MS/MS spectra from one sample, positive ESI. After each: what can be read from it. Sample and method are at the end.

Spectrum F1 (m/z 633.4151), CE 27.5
+ (<15%): 541.352	225.148	221.154 [C14H21O2+]	165.091 [C10H13O2+]	157.102 [C12H13+]	145.101 [C11H13+]	133.101 [C10H13+]	123.081 [C8H11O+]	107.086 [C8H11+]	97.065 [C6H9O+]	95.086 [C7H11+]	95.050 [C6H7O+]	91.055 [C7H7+]	81.071 [C6H9+]	79.055 [C6H7+]	67.055 [C5H7+]
++ (15-50%): 409.274 [C27H37O3+]	317.212 [C20H29O3+]	181.122 [C11H17O2+]	151.075 [C9H11O2+]	125.060 [C7H9O2+]	121.102 [C9H13+]	119.086 [C9H11+]	105.070 [C8H9+]	93.070 [C7H9+]	83.050 [C5H7O+]
+++ (>50%): 633.414 [C40H57O6+ (precursor)]	163.112 [C11H15O+]
Result: Best ion formula, uncertain: C40H57O6+.

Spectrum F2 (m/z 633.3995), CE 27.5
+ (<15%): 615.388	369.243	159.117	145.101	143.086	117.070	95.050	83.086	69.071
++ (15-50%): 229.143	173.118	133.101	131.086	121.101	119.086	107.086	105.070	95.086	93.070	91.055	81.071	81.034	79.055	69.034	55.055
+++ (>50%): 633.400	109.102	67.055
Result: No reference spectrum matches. No confident formula. Small ions: 173.118 C9H17O3+, 159.117 C12H15+, 145.101 C11H13+, 143.086 C11H11+, 133.101 C10H13+, 131.086 C10H11+, 121.101 C9H13+, 119.086 C9H11+, 117.070 C9H9+, 109.102 C8H13+, 107.086 C8H11+, 105.070 C8H9+, 95.086 C7H11+, 95.050 C6H7O+, 93.070 C7H9+, 91.055 C7H7+, 83.086 C6H11+, 81.071 C6H9+, 81.034 C5H5O+, 79.055 C6H7+. Commonly read as 91.055 (benzyl or tropylium), though other structures fit.

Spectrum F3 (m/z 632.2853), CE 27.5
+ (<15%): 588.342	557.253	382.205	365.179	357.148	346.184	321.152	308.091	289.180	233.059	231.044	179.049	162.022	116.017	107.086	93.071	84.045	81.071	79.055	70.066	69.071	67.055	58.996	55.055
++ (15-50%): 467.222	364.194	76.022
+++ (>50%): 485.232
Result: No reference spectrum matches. No confident formula. Small ions: 107.086 C8H11+, 93.071 C7H9+, 84.045 C4H6NO+.

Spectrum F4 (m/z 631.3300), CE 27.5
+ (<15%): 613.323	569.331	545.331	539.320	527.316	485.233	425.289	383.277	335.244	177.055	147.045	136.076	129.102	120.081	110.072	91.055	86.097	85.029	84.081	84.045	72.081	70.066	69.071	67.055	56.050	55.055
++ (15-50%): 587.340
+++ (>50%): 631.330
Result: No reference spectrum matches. No confident formula. Precursor loses CO2 to 587.340, C3H2O3 to 545.331. Small ions: 136.076 C8H10NO+, 129.102 C6H13N2O+, 120.081 C8H10N+, 84.081 C5H10N+, 84.045 C4H6NO+, 72.081 C4H10N+. Commonly read as 84.081 (lysine or pipecolate immonium), though other structures fit.

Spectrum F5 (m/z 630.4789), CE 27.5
+ (<15%): 630.485 [C31H68NO11+ (precursor)]	613.453 [C31H65O11+ loss of NH3]	459.281	287.258 [C17H35O3+]	243.232 [C15H31O2+]	221.138	199.206 [C13H27O+]	155.179 [C11H23+]	117.091 [C6H13O2+]	99.117 [C7H15+]	97.102 [C7H13+]	87.045 [C4H7O2+]	73.066 [C4H9O+]
++ (15-50%): 177.112 [C8H17O4+]	85.102 [C6H13+]	71.086 [C5H11+]	57.071 [C4H9+]
+++ (>50%): 133.086 [C6H13O3+]	89.060 [C4H9O2+]
Result: [M+NH4]+ of C31H64O11; a weak lead is CCCCCCCCCCCOCCOCCOCCOCCOCCOCCOCCOCCOCCOCCO or something close to it. Class: Organooxygen compounds.
Ranked candidates for C31H64O11 [M+NH4]+: 60% CCCCCCCCCCCOCCOCCOCCOCCOCCOCCOCCOCCOCCOCCO | 40% something else

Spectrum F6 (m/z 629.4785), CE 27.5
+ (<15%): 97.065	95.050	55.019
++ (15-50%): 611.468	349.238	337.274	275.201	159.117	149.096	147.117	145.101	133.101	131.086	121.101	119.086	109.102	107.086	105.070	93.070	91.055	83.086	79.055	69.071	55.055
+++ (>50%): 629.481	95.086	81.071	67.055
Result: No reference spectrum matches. No confident formula. Small ions: 159.117 C12H15+, 149.096 C10H13O+, 147.117 C11H15+, 145.101 C11H13+, 133.101 C10H13+, 131.086 C10H11+, 121.101 C9H13+, 119.086 C9H11+, 109.102 C8H13+, 107.086 C8H11+, 105.070 C8H9+, 97.065 C6H9O+, 95.086 C7H11+, 95.050 C6H7O+, 93.070 C7H9+, 91.055 C7H7+, 83.086 C6H11+, 81.071 C6H9+, 79.055 C6H7+. Commonly read as 91.055 (benzyl or tropylium), though other structures fit.

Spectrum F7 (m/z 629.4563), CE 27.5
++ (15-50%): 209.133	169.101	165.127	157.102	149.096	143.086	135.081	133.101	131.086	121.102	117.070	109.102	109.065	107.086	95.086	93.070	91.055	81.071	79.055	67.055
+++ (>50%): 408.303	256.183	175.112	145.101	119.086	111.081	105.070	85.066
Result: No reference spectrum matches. Formula candidates: C42H61O4+ 0.74. Top candidate: [M+H]+ of C42H60O4. If C42H61O4+: assigned ions: 209.133 C16H17+, 175.112 C12H15O+, 169.101 C13H13+, 165.127 C11H17O+, 157.102 C12H13+, 149.096 C10H13O+, 145.101 C11H13+, 143.086 C11H11+, 135.081 C9H11O+, 133.101 C10H13+, 131.086 C10H11+, 121.102 C9H13+, 119.086 C9H11+, 117.070 C9H9+, 111.081 C7H11O+, 109.102 C8H13+, 109.065 C7H9O+, 107.086 C8H11+, 105.070 C8H9+, 95.086 C7H11+, 93.070 C7H9+, 91.055 C7H7+, 85.066 C5H9O+, 81.071 C6H9+, 79.055 C6H7+, 67.055 C5H7+.

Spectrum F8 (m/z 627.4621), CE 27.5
++ (15-50%): 609.452 [C39H61O5+ loss of H2O]	349.238 [C21H33O4+]	335.258 [C21H35O3+]	159.117 [C12H15+]	147.117 [C11H15+]	145.101 [C11H13+]	135.117 [C10H15+]	133.101 [C10H13+]	131.086 [C10H11+]	121.102 [C9H13+]	119.086 [C9H11+]	117.070 [C9H9+]	109.102 [C8H13+]	107.086 [C8H11+]	97.065 [C6H9O+]	91.055 [C7H7+]	83.086 [C6H11+]	69.071 [C5H9+]	55.055 [C4H7+]	55.019 [C3H3O+]
+++ (>50%): 627.462 [C39H63O6+ (precursor)]	275.201 [C18H27O2+]	105.070 [C8H9+]	95.086 [C7H11+]	93.070 [C7H9+]	81.071 [C6H9+]	79.055 [C6H7+]	67.055 [C5H7+]
Result: Best ion formula, uncertain: C39H63O6+.

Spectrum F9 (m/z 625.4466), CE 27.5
+ (<15%): 533.399 [C36H53O3+ loss of C3H8O3]	171.117 [C13H15+]	83.086 [C6H11+]
++ (15-50%): 183.117 [C14H15+]	169.101 [C13H13+]	159.117 [C12H15+]	157.101 [C12H13+]	145.101 [C11H13+]	143.086 [C11H11+]	133.101 [C10H13+]	131.086 [C10H11+]	129.070 [C10H9+]	121.101 [C9H13+]	119.086 [C9H11+]	117.070 [C9H9+]	109.102 [C8H13+]	107.086 [C8H11+]	105.070 [C8H9+]	95.086 [C7H11+]	93.071 [C7H9+]	91.055 [C7H7+]	79.055 [C6H7+]	69.071 [C5H9+]	55.055 [C4H7+]
+++ (>50%): 625.446 [C39H61O6+ (precursor)]	607.435 [C39H59O5+ loss of H2O]	81.071 [C6H9+]	67.055 [C5H7+]
Result: Best ion formula, uncertain: C39H61O6+.

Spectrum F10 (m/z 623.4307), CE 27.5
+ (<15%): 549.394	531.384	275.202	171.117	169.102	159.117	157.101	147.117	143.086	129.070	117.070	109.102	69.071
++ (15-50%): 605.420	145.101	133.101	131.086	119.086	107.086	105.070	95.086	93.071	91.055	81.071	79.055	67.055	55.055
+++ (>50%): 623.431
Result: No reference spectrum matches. No confident formula. Precursor loses H2O to 605.420. Small ions: 171.117 C13H15+, 169.102 C13H13+, 159.117 C12H15+, 157.101 C12H13+, 147.117 C11H15+, 145.101 C11H13+, 143.086 C11H11+, 133.101 C10H13+, 131.086 C10H11+, 129.070 C10H9+, 119.086 C9H11+, 117.070 C9H9+, 109.102 C8H13+, 107.086 C8H11+, 105.070 C8H9+, 95.086 C7H11+, 93.071 C7H9+, 91.055 C7H7+, 81.071 C6H9+, 79.055 C6H7+. Commonly read as 91.055 (benzyl or tropylium), though other structures fit.

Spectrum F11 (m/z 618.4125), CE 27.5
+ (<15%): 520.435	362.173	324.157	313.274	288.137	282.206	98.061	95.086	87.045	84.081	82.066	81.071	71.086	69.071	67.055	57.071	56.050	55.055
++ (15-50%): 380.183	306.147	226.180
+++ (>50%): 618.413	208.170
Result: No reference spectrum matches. Formula candidates: C32H61NO8P+ 0.38. Small ions: 98.061 C5H8NO+, 95.086 C7H11+, 84.081 C5H10N+, 82.066 C5H8N+, 81.071 C6H9+.

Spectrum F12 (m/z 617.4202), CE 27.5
+ (<15%): 181.123 [C11H17O2+]	171.117 [C13H15+]	169.101 [C13H13+]	159.117 [C12H15+]	151.075 [C9H11O2+]	147.081 [C10H11O+]	143.085 [C11H11+]	131.086 [C10H11+]	123.081 [C8H11O+]	121.101 [C9H13+]	95.086 [C7H11+]	91.055 [C7H7+]	79.055 [C6H7+]	67.055 [C5H7+]
++ (15-50%): 221.154 [C14H21O2+]	165.091 [C10H13O2+]	157.101 [C12H13+]	145.101 [C11H13+]	133.101 [C10H13+]	119.086 [C9H11+]	107.086 [C8H11+]	105.070 [C8H9+]	93.070 [C7H9+]	83.086 [C6H11+]	81.071 [C6H9+]	55.055 [C4H7+]
+++ (>50%): 617.420 [C40H57O5+ (precursor)]	525.358 [C33H49O5+ loss of C7H8]
Result: Ion C40H57O5+, likely [M+H]+ of C40H56O5; structure open.

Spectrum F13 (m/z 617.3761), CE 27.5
+ (<15%): 195.117	183.117	173.132	159.117	147.081	142.078	117.070	95.086	67.055
++ (15-50%): 221.154	171.117	169.101	165.091	157.101	145.101	143.086	133.101	131.086	121.102	119.086	107.086	105.070	93.070	91.055	81.071	79.055
+++ (>50%): 617.374	525.313
Result: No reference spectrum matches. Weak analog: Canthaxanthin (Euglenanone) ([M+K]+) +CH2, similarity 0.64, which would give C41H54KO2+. Formula candidates: C39H54O4P+ 0.14. Small ions: 173.132 C13H17+, 171.117 C13H15+, 169.101 C13H13+, 159.117 C12H15+, 157.101 C12H13+, 145.101 C11H13+, 143.086 C11H11+, 133.101 C10H13+, 131.086 C10H11+, 121.102 C9H13+, 119.086 C9H11+, 117.070 C9H9+, 107.086 C8H11+, 105.070 C8H9+, 95.086 C7H11+, 93.070 C7H9+, 91.055 C7H7+, 81.071 C6H9+, 79.055 C6H7+. Commonly read as 91.055 (benzyl or tropylium), though other structures fit.

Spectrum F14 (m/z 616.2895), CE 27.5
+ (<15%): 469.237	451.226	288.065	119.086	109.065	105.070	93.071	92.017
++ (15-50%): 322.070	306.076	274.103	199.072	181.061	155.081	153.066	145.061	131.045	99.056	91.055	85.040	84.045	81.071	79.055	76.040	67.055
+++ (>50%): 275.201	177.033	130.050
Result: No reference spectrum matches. No confident formula. Small ions: 155.081 C7H11N2O2+, 153.066 C7H9N2O2+, 145.061 C5H9N2O3+, 130.050 C5H8NO3+, 119.086 C9H11+, 109.065 C7H9O+, 105.070 C8H9+, 99.056 C4H7N2O+, 93.071 C7H9+, 91.055 C7H7+, 85.040 C3H5N2O+, 84.045 C4H6NO+, 81.071 C6H9+, 79.055 C6H7+. Commonly read as 91.055 (benzyl or tropylium), 84.045 (glutamate or glutamine fragment), though other structures fit.

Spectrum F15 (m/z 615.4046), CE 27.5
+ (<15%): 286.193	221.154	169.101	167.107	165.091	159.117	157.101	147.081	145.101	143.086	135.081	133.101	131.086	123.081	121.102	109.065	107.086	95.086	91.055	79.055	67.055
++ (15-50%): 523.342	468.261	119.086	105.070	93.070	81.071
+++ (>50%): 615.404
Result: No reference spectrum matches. No confident formula. Small ions: 159.117 C12H15+, 157.101 C12H13+, 145.101 C11H13+, 143.086 C11H11+, 135.081 C9H11O+, 133.101 C10H13+, 131.086 C10H11+, 123.081 C8H11O+, 121.102 C9H13+, 119.086 C9H11+, 109.065 C7H9O+, 107.086 C8H11+, 105.070 C8H9+, 95.086 C7H11+, 93.070 C7H9+, 91.055 C7H7+, 81.071 C6H9+. Commonly read as 91.055 (benzyl or tropylium), though other structures fit.

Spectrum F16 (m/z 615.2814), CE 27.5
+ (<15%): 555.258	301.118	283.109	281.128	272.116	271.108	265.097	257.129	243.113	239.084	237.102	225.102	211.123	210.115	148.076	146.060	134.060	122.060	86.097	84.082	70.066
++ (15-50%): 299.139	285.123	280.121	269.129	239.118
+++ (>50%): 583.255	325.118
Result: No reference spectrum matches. No confident formula. Precursor loses CH4O to 583.255. Small ions: 148.076 C9H10NO+.

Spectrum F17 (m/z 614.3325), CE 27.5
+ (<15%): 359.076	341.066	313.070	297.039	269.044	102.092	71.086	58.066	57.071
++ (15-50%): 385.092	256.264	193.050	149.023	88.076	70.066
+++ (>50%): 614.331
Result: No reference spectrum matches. Formula candidates: C34H48NO9+ 0.76. If C34H48NO9+: main product ions: 385.092 C20H17O8+, 359.076 C18H15O8+, 341.066 C18H13O7+, 256.264 C16H34NO+, 193.050 C10H9O4+, 149.023 C8H5O3+, 71.086 C5H11+, 57.071 C4H9+.

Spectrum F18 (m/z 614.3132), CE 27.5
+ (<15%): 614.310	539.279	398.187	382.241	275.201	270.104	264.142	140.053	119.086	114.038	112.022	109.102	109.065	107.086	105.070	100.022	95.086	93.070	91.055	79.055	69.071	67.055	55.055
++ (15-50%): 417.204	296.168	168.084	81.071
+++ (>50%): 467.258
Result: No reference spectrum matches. No confident formula. Small ions: 119.086 C9H11+, 109.102 C8H13+, 109.065 C7H9O+, 107.086 C8H11+, 105.070 C8H9+, 95.086 C7H11+, 93.070 C7H9+, 91.055 C7H7+.

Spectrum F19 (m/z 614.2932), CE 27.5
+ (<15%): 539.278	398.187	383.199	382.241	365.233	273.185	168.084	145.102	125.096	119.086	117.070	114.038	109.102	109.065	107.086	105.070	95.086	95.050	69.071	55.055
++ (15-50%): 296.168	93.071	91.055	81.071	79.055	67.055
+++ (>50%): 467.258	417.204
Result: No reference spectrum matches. No confident formula. Small ions: 145.102 C11H13+, 125.096 C8H13O+, 119.086 C9H11+, 117.070 C9H9+, 109.102 C8H13+, 109.065 C7H9O+, 107.086 C8H11+, 105.070 C8H9+, 95.086 C7H11+, 95.050 C6H7O+, 93.071 C7H9+, 91.055 C7H7+. Commonly read as 91.055 (benzyl or tropylium), though other structures fit.

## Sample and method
Species named by the depositors: Begonia cucullata
MS platform: Q Exactive
Dataset: Reference metabolome of Begonia cucullata, several tissues, redundant spectra removed
